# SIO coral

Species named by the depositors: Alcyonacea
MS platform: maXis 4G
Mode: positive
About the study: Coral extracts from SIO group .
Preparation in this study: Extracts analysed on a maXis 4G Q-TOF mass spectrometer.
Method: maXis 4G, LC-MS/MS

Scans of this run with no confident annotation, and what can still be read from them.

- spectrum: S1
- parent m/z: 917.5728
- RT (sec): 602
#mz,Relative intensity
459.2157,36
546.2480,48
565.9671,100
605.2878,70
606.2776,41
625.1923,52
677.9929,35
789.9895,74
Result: Ion formula probably C50H81N2O13+. Much of the strong signal is not assigned to this ion.

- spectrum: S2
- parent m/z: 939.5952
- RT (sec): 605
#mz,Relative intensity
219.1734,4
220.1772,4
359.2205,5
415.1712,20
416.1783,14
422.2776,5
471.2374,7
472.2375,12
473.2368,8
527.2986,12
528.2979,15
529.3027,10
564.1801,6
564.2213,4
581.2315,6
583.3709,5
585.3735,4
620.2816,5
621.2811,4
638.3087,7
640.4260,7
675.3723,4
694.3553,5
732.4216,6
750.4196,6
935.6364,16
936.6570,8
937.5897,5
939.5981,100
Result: Tentatively CC(C)(C)c1cc(CCC(=O)OCC(CO)(COC(=O)CCc2cc(C(C)(C)C)c(O)c(C(C)(C)C)c2)COC(=O)CCc2cc(C(C)(C)C)c(O)c(C(C)(C)C)c2)cc(C(C)(C)C)c1O or a related isomer (C56H84O10, [M+Na]+). (p = 0.51).
Peaks: 939.5981 C56H84NaO10+ (precursor) | 638.3087 C36H46O10+• | 583.3709 C37H52NaO4+ | 581.2315 C30H38NaO10+ | 471.2374 C27H35O7+ | 422.2776 C26H39NaO3+• | 416.1783 C21H29NaO7+• | 415.1712 C21H28NaO7+ | 359.2205 C22H31O4+ | 219.1734 C15H23O+
Candidates for C56H84O10 [M+Na]+, with the chance of each: CC(C)(C)c1cc(CCC(=O)OCC(CO)(COC(=O)CCc2cc(C(C)(C)C)c(O)c(C(C)(C)C)c2)COC(=O)CCc2cc(C(C)(C)C)c(O)c(C(C)(C)C)c2)cc(C(C)(C)C)c1O 0.38 | COCC(COC(=O)CCc1cc(C(C)C)c(O)c(C(C)(C)C)c1)(COC(=O)CCc1cc(C(C)(C)C)c(O)c(C(C)(C)C)c1)COC(=O)CCc1cc(C(C)(C)C)c(O)c(C(C)(C)C)c1 0.05 | not listed 0.57

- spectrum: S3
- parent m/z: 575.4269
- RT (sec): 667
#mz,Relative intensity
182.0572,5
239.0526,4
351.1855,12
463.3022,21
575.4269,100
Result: Ion formula probably C33H60NaO6+. A better scan would help confirm this. (p = 0.82).
Peaks: 575.4269 C33H60NaO6+ (precursor) | 463.3022 C25H44NaO6+ | 239.0526 C9H12NaO6+ | 182.0572 C9H10O4+•

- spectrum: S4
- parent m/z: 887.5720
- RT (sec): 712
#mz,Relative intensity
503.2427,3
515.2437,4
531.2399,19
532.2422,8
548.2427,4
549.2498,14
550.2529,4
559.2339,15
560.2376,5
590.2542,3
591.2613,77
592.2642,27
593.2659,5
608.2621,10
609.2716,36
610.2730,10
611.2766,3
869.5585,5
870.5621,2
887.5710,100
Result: Ion formula probably C55H75N4O6+. A better scan would help confirm this. (p = 0.52).
Peaks: 887.5710 C55H75N4O6+ (precursor) | 869.5585 C55H73N4O5+ loss of H2O | 609.2716 C35H37N4O6+ | 608.2621 C35H36N4O6+• | 591.2613 C35H35N4O5+ | 590.2542 C37H36NO6+ | 559.2339 C34H31N4O4+ | 549.2498 C33H33N4O4+ | 548.2427 C35H34NO5+ | 531.2399 C33H31N4O3+
Candidates for C55H74N4O6 [M+H]+, with the chance of each: Bacteriochlorophyll B, CC=C1c2cc3[nH]c4c(c3C)C(=O)C(C(=O)OC)c4c3nc(cc4[nH]c(cc(n2)C1C)c(C(C)=O)c4C)C(C)C3CCC(=O)OCC=C(C)CCCC(C)CCCC(C)CCCC(C)C 0.17 | not listed 0.83
